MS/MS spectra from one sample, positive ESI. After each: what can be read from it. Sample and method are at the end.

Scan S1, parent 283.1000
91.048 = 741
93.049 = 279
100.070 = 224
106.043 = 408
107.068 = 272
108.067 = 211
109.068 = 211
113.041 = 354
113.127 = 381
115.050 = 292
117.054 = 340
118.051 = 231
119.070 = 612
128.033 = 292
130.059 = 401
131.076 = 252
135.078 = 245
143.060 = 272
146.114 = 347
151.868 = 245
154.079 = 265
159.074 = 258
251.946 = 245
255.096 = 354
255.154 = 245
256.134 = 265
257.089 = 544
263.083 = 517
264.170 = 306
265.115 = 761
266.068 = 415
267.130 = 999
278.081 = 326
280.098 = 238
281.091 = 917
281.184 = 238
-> Mass differences fit C6H8O6 to 107.068. Small ions: 119.070 C5H11O3+, 117.054 C5H9O3+, 115.050 C4H7N2O2+. No confident formula. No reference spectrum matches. Observed at 11.8 min.

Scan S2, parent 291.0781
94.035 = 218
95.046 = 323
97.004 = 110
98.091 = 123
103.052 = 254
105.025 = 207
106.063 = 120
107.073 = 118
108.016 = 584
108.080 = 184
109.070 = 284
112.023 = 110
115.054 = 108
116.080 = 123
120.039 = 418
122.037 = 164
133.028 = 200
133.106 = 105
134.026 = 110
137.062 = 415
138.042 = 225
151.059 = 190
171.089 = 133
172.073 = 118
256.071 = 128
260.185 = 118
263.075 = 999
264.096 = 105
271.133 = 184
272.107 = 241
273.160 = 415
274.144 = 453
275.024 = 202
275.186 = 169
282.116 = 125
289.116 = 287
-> Composition C17H11N2O3+; not identified further. Another ion of the same compound would help confirm this. Much of the strong signal is not assigned to this ion. Observed at 12.0 min.

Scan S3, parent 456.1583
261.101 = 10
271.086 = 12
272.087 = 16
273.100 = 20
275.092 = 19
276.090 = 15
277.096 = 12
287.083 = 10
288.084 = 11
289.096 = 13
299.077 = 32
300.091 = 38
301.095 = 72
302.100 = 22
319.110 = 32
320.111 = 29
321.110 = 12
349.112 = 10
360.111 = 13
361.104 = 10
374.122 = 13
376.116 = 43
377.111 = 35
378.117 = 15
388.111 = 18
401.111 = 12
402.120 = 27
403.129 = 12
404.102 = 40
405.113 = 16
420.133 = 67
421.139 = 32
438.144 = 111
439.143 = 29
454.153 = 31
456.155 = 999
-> Mass differences fit H2O to 438.144, 2 H2O to 420.133. No confident formula. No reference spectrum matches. Observed at 11.9 min.

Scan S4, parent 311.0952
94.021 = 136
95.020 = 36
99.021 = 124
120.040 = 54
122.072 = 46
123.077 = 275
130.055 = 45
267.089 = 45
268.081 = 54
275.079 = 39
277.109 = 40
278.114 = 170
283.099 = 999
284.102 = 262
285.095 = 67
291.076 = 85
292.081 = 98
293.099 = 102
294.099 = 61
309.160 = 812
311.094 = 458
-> Best ion formula, uncertain: C16H15N4OS+. This scan alone may not settle the call. Observed at 11.9 min.

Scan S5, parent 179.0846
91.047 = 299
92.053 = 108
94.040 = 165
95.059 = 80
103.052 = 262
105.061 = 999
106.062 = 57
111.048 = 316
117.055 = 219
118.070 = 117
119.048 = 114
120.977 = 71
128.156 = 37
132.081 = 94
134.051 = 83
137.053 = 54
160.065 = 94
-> No confident formula. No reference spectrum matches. Observed at 11.8 min.

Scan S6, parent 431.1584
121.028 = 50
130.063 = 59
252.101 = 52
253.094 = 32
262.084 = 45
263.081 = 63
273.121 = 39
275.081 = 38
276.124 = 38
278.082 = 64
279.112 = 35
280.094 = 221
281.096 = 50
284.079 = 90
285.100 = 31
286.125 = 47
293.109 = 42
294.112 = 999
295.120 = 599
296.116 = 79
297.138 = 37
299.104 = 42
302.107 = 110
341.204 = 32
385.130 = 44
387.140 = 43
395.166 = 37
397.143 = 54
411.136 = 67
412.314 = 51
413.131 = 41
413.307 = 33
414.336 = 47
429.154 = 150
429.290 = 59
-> Ranked ion formulas (unconfirmed): C20H23N4O7+, score 0.09. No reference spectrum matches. Observed at 11.8 min.

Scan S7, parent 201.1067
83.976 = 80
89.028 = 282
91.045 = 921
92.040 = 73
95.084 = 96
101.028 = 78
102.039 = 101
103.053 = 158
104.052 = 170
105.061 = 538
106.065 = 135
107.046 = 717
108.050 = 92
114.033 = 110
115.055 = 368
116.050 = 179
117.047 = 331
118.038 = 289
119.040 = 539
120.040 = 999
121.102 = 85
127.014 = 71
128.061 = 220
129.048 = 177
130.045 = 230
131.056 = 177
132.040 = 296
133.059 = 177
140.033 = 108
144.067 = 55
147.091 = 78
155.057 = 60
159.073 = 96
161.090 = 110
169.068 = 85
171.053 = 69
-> Small ions: 121.102 C9H13+. No confident formula. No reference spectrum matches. Observed at 11.9 min.

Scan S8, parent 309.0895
180.082 = 30
263.081 = 999 (C16H11N2O2+)
264.084 = 183
281.092 = 505 (C16H13N2O3+)
282.092 = 108
291.076 = 263 (C17H11N2O3+)
292.078 = 68
309.087 = 926 (C17H13N2O4+ (precursor))
-> Likely Flazin, O=C(O)c1cc2c([nH]c3ccccc32)c(-c2ccc(CO)o2)n1 (C17H12N2O4, [M+H]+). Confidence 0.74. Observed at 12.0 min.
Structure candidates for C17H12N2O4 [M+H]+, most likely first: Flazin, O=C(O)c1cc2c([nH]c3ccccc32)c(-c2ccc(CO)o2)n1, p=0.74; none of these, p=0.26

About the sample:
Source: Bacillus velezensis
MS platform: micrOTOF-Q II
Preparation in this study: Cultivation in A1 liquid medium, ethyl acetate extraction, LC-MS on micrOTOF-Q II.
Material: culture extract
Extract: ethyl acetate
Medium: A1 liquid medium
Project: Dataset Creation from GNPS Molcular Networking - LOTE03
